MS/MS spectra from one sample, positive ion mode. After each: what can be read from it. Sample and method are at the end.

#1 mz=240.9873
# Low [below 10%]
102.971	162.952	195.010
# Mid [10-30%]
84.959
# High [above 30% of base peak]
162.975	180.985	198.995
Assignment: Reads as inorganic or metal-containing ion. Estimated probability 0.80. Eluted at 0.3 min.

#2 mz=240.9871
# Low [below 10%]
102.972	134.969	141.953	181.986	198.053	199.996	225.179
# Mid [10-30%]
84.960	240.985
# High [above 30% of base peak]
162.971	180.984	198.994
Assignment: Reads as inorganic or metal-containing ion. Estimated probability 0.80. Eluted at 0.3 min.

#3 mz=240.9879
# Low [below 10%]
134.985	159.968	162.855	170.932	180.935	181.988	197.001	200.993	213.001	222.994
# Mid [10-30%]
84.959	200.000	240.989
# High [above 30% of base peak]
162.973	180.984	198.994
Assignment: Reads as inorganic or metal-containing ion. A better scan would help confirm this. Estimated probability 0.78. Eluted at 0.3 min.

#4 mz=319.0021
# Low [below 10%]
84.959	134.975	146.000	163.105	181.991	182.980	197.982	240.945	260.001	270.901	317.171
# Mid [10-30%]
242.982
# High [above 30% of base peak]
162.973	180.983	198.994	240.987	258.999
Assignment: Likely iron adduct ion: FeC6H17NO8S+. Estimated probability 0.56. Eluted at 0.3 min.

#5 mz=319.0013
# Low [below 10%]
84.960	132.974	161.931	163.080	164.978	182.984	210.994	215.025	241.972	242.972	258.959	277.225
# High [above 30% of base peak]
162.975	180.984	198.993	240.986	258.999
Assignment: Likely iron adduct ion: FeC6H17NO8S+. Estimated probability 0.56. Eluted at 0.4 min.

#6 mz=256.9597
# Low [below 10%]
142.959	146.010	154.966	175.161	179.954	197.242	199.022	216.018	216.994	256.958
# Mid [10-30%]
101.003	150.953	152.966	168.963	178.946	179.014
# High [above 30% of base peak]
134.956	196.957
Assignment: Reads as inorganic or metal-containing ion. A better scan would help confirm this. Estimated probability 0.78. Eluted at 0.4 min.

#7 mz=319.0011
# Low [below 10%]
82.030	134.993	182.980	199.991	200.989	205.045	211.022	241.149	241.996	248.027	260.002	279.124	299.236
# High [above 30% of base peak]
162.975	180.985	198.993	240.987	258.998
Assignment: Likely iron adduct ion: FeC6H17NO8S+. Estimated probability 0.56. Eluted at 0.4 min.

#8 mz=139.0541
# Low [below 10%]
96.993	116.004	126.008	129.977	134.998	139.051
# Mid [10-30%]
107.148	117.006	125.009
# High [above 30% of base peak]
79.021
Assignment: Best ion formula, uncertain: C3H11N2O2S+. A better scan would help confirm this. Estimated probability 0.72. Eluted at 0.6 min.
Annotated peaks: 79.021 C2H7OS+ loss of CH4N2O

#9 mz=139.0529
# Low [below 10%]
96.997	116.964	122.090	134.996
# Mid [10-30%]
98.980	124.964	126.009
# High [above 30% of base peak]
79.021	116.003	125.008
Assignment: Best ion formula, uncertain: C3H11N2O2S+. A better scan would help confirm this. Eluted at 0.6 min.

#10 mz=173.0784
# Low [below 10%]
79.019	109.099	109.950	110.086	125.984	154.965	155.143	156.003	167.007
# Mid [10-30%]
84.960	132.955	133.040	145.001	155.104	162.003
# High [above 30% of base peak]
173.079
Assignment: Reads as inorganic or metal-containing ion. A better scan would help confirm this. Estimated probability 0.72. Eluted at 0.6 min.

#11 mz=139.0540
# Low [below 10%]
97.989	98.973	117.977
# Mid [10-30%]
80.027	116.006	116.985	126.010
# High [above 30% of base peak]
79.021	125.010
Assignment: Best ion formula, uncertain: C3H11N2O2S+. A better scan would help confirm this. Eluted at 0.7 min.

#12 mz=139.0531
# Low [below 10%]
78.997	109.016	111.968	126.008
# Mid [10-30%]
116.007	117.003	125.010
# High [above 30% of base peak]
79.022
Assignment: Best ion formula, uncertain: C3H11N2O2S+. A better scan would help confirm this. Estimated probability 0.82. Eluted at 0.7 min.
Annotated peaks: 79.022 C2H7OS+ loss of CH4N2O

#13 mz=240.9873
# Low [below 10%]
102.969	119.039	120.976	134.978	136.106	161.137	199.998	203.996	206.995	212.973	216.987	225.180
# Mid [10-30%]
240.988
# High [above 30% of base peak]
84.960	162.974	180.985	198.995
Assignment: Reads as inorganic or metal-containing ion. Estimated probability 0.80. Eluted at 0.8 min.

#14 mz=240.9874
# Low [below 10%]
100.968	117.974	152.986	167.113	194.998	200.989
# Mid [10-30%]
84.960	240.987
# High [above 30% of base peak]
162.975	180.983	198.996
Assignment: Reads as inorganic or metal-containing ion. Estimated probability 0.80. Eluted at 0.8 min.

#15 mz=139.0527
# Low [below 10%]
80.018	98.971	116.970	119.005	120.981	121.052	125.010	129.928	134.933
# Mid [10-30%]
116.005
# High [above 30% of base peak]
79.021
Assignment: Best ion formula, uncertain: C3H11N2O2S+. A better scan would help confirm this. Estimated probability 0.78. Eluted at 0.8 min.
Annotated peaks: 79.021 C2H7OS+ loss of CH4N2O

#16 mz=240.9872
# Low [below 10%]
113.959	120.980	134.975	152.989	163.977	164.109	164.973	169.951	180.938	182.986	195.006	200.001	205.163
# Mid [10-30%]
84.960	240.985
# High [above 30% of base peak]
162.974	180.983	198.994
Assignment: Reads as inorganic or metal-containing ion. Estimated probability 0.80. Eluted at 0.9 min.

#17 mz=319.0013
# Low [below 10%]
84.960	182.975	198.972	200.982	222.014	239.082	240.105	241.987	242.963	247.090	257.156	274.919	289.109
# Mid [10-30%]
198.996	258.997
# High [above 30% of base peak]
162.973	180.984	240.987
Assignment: Likely iron adduct ion: FeC6H17NO8S+. Estimated probability 0.56. Eluted at 0.9 min.

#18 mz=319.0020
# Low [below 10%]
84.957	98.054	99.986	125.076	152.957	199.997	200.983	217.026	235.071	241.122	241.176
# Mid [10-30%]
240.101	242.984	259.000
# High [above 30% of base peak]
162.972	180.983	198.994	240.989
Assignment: Likely iron adduct ion: FeC6H17NO8S+. Estimated probability 0.56. Eluted at 0.9 min.

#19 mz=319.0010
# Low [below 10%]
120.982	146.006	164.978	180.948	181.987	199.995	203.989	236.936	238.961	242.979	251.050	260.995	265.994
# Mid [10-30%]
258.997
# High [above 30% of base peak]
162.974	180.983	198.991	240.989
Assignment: Likely iron adduct ion: FeC6H17NO8S+. Estimated probability 0.56. Eluted at 0.9 min.

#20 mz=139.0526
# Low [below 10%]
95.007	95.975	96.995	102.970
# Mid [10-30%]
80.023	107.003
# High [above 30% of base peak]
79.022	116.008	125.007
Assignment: Best ion formula, uncertain: C3H11N2O2S+. A better scan would help confirm this. Estimated probability 0.59. Eluted at 1.0 min.
Annotated peaks: 79.022 C2H7OS+ loss of CH4N2O

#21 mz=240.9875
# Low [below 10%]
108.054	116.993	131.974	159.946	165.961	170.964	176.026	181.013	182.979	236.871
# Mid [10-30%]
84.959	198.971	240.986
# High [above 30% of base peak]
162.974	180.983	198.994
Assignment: Reads as inorganic or metal-containing ion. Estimated probability 0.80. Eluted at 1.4 min.

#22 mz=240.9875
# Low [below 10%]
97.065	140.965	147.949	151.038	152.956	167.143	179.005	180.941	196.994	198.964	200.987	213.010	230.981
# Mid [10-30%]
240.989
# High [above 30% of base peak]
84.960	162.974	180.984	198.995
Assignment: Reads as inorganic or metal-containing ion. Estimated probability 0.80. Eluted at 1.4 min.

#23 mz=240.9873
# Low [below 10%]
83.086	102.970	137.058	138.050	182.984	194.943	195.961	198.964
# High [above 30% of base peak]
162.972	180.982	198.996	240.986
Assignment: Reads as inorganic or metal-containing ion. Estimated probability 0.80. Eluted at 1.4 min.

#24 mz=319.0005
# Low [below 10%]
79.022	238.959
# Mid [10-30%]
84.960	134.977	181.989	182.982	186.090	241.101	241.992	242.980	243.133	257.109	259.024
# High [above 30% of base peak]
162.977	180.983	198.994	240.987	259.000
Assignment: Likely iron adduct ion: FeC6H17NO8S+. Estimated probability 0.56. Eluted at 1.4 min.

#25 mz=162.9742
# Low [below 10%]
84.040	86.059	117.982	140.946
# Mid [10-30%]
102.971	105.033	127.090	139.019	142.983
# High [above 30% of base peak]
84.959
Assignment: Reads as inorganic or metal-containing ion. Estimated probability 0.80. Eluted at 1.4 min.

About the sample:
Instrument: maXis
Run type: blank
Study: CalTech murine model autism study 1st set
